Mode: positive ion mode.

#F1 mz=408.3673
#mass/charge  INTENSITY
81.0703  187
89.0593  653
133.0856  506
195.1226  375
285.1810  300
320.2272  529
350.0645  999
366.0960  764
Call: Likely formula C22H46O5 ([M+NH4]+, ion C22H50NO5+). RT = 10.2 min

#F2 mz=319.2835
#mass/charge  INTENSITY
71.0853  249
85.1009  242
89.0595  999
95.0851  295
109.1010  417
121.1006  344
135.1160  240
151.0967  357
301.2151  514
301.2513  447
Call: Tentatively Triethylene Glycol Monododecyl Ether, CCCCCCCCCCCCOCCOCCOCCO or a related isomer (C18H38O4, [M+H]+). Confidence 0.52. RT = 10.2 min.
Assigned peaks: 151.0967: C6H15O4+; 135.1160: C10H15+; 121.1006: C9H13+; 109.1010: C8H13+; 95.0851: C7H11+; 85.1009: C6H13+; 71.0853: C5H11+

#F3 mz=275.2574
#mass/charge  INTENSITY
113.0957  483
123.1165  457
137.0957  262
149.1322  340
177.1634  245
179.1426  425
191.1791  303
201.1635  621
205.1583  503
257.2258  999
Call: The ion is C16H35O3+. This scan alone may not settle the call. RT = 10.2 min

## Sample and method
Source given for the study: environmental samples
Acquired on: LTQ Orbitrap Elite
Run details: method: LC-MS/MS positive mode, LTQ Orbitrap Elite; setting: coastal air; material: aerosol; latitude and longitude as deposited: 32.63 N, 117.14 W
Title: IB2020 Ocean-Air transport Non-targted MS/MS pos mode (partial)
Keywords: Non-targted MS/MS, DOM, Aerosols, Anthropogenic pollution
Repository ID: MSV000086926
